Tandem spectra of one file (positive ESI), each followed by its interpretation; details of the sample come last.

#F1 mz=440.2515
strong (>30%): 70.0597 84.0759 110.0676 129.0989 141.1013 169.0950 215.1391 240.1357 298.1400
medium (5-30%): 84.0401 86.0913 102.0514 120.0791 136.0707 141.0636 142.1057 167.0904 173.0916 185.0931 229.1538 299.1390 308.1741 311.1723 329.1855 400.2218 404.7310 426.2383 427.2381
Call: Best ion formula, uncertain: C20H34N5O6+. The call may need more than this one scan. RT = 179 s

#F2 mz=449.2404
strong (>30%): 120.0766 136.0750 203.1024 [C8H15N2O4+]
medium (5-30%): 70.0595 72.0758 84.0398 84.0767 86.0916 101.1035 102.0505 104.0492 [C7H6N+] 110.0685 129.0992 150.0554 [C8H8NO2+] 166.0853 [C9H12NO2+] 167.0911 173.1267 182.1261 185.1619 187.1070 [C8H15N2O3+] 198.0877 [C8H12N3O3+] 201.1224 204.1076 215.1406 219.1481 [C13H19N2O+] 247.1409 253.1216 [C17H17O2+] 314.1349 [C13H20N3O6+]
Call: Best ion formula, uncertain: C22H33N4O6+. (p = 0.65). RT = 187 s

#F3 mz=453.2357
strong (>30%): 136.0730 173.1261
medium (5-30%): 70.0603 84.0787 86.0917 102.0502 118.0830 120.0763 127.0815 129.0986 137.0760 141.1018 [C7H13N2O+] 181.1037 187.1073 [C8H15N2O3+] 201.1229 209.1042 215.1387 229.1568 253.1183 [C12H17N2O4+] 254.1295 304.1710
weak (<5%): 110.0673 147.1098 203.0977 243.1267 244.0990 249.1580 [C14H21N2O2+] 281.1372 [C15H21O5+]
Call: [M+H]+ of C21H32N4O7; a weak lead is CC(C)CC(NC(=O)C(N)CO)C(=O)NC(Cc1ccc(O)cc1)C(=O)NC(C)C(=O)O or something close to it. (p = 0.52). RT = 186 s.
Ranked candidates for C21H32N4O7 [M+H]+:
CC(C)CC(NC(=O)C(N)CO)C(=O)NC(Cc1ccc(O)cc1)C(=O)NC(C)C(=O)O 20%
CCC(C)C(NC(=O)C(N)CO)C(=O)NC(Cc1ccc(O)cc1)C(=O)NC(C)C(=O)O (in silico) 5%
not listed 75%

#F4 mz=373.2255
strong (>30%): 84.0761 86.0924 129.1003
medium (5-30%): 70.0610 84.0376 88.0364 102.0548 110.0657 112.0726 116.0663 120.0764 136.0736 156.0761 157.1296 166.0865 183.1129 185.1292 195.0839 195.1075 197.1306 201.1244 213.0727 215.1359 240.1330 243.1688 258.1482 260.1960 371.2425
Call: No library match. Formula: undetermined. By mass alone: 102.0548 C4H8NO2+. RT = 181 s

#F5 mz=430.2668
strong (>30%): 86.0914 129.0988 131.1144 229.1517 242.1503
medium (5-30%): 70.0605 72.0745 84.0405 84.0761 101.0656 110.0652 118.0839 120.0786 130.0860 [C6H12NO2+] 155.0796 [C5H9N5O+•] 159.0819 159.1111 166.0849 [C9H12NO2+] 182.0889 183.0746 183.1122 [C9H15N2O2+] 200.1019 [C8H14N3O3+] 203.1012 [C8H15N2O4+] 214.1562 215.1371 225.1260 [C16H17O+] 228.1350 299.1726
Call: Best ion formula, uncertain: C19H36N5O6+. (p = 0.58). RT = 175 s

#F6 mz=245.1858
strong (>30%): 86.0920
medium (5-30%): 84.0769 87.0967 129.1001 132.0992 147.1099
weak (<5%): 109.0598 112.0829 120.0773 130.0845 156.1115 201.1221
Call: Best ion formula, uncertain: C12H25N2O3+. A better scan would help confirm this. Some main peaks are unassigned, so the spectrum may be mixed. RT = 179 s

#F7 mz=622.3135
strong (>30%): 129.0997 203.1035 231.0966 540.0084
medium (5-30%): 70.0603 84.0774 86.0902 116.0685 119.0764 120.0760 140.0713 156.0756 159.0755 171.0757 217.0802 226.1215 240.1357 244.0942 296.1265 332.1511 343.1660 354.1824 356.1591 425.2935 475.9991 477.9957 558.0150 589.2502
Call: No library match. Formula: undetermined. By mass alone: 159.0755 C6H11N2O3+, 156.0756 C6H10N3O2+. RT = 182 s

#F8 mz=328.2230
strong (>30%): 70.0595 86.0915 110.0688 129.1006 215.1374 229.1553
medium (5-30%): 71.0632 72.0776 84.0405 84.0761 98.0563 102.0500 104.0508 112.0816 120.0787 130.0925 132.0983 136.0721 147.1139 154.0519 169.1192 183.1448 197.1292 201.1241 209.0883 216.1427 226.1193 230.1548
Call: C16H30N3O4+; most likely C16H29N3O4 as [M+H]+. No structure assigned. RT = 189 s

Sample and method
Organism: Homo sapiens
Instrument: maXis
This injection: extract: ethyl acetate and methanol; method: Bruker maXis Impact II, C18 reversed-phase LC-MS/MS; clinical group: cystic fibrosis; material: sputum
Title: Longitudinal CF Sputum Samples
